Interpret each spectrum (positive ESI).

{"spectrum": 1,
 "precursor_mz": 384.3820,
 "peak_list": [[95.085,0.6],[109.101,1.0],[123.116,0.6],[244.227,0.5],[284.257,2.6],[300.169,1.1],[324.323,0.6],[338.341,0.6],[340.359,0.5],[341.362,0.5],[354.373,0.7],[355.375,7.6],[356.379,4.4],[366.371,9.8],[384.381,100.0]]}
Ion formula probably C24H50NO2+. Observed at 28.1 min.

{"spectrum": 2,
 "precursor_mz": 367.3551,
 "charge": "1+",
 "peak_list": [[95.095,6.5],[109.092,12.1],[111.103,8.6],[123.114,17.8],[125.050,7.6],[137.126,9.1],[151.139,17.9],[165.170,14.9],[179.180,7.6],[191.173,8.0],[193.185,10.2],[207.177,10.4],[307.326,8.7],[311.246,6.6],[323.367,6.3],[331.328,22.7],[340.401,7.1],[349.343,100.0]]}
Ion formula probably C24H47O2+. Observed at 28.2 min.

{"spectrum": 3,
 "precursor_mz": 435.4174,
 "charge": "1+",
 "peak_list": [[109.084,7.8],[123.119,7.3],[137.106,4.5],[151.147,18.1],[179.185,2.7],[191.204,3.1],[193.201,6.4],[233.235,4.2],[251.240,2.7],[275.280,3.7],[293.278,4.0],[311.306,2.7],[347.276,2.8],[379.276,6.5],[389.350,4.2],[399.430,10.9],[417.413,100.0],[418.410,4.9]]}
Ion formula probably C29H55O2+. A better scan would help confirm this. Observed at 28.3 min.

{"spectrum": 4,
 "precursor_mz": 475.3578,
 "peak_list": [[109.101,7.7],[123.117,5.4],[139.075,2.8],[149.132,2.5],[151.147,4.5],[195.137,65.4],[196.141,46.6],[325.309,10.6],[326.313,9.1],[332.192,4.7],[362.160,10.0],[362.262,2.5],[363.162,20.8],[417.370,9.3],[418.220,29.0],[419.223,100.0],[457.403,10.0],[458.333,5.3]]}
By mass alone: 123.117 C9H15+, 109.101 C8H13+. Observed at 28.3 min.

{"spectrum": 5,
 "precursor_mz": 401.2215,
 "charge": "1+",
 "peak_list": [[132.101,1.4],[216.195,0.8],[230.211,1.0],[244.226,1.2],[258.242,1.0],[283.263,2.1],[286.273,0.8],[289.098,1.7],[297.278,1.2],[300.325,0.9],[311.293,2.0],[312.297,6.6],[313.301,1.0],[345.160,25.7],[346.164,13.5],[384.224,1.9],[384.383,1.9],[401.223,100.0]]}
Neutral losses: C4H8 to 345.160. By mass alone: 132.101 C6H14NO2+. Observed at 28.4 min.

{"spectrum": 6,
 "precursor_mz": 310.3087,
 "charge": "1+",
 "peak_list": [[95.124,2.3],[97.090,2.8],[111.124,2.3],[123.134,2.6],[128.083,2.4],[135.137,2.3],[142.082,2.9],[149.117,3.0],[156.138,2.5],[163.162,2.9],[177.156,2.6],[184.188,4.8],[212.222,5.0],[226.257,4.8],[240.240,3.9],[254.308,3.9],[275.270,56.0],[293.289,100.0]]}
Ion formula probably C20H40NO+. Much of the strong signal is not assigned to this ion. Observed at 28.4 min.

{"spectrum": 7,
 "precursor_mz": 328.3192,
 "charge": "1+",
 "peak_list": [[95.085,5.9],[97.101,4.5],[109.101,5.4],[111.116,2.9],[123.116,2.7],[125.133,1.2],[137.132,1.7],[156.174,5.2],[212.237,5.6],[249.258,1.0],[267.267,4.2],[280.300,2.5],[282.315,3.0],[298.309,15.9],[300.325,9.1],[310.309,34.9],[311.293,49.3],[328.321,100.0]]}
Likely NAE 18:0, CCCCCCCCCCCCCCCCCC(=O)NCCO or a close isomer (C20H41NO2, [M+H]+). Likely class: Organonitrogen compounds. Observed at 28.4 min.
Structure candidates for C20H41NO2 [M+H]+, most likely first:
- NAE 18:0, CCCCCCCCCCCCCCCCCC(=O)NCCO, p=0.36
- other, p=0.64
Annotated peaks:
- 95.085 = C7H11+
- 97.101 = C7H13+
- 109.101 = C8H13+
- 111.116 = C8H15+
- 123.116 = C9H15+
- 156.174 = C10H22N+ (loss of C10H20O2)
- 212.237 = C14H30N+ (loss of C6H12O2)
- 267.267 = C18H35O+ (loss of C2H7NO)
- 280.300 = C19H38N+ (loss of CH4O2)
- 282.315 = C19H40N+ (loss of CH2O2)
- 298.309 = C19H40NO+ (loss of CH2O)
- 300.325 = C19H42NO+ (loss of CO)
- 310.309 = C20H40NO+ (loss of H2O)
- 311.293 = C20H39O2+ (loss of NH3)
- 328.321 = precursor

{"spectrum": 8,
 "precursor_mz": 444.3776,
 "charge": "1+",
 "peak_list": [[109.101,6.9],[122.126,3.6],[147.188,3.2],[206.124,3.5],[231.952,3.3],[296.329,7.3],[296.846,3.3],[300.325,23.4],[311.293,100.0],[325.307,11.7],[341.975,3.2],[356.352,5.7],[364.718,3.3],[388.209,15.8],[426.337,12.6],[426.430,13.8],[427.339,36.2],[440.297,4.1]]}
Candidate ion formulas, none certain: C24H50N3O4+ 0.30. By mass alone: 109.101 C8H13+. Observed at 28.5 min.

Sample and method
Sample origin: Homo sapiens
Acquired on: LTQ Orbitrap Velos
Sample metadata: extract: MPLEx chloroform phase (lipids); time: 48 h; material: primary human microvascular endothelial cells; method: lipidomics, positive mode, HSS T3 column, LTQ Orbitrap Velos; treatment: mock infection
Study: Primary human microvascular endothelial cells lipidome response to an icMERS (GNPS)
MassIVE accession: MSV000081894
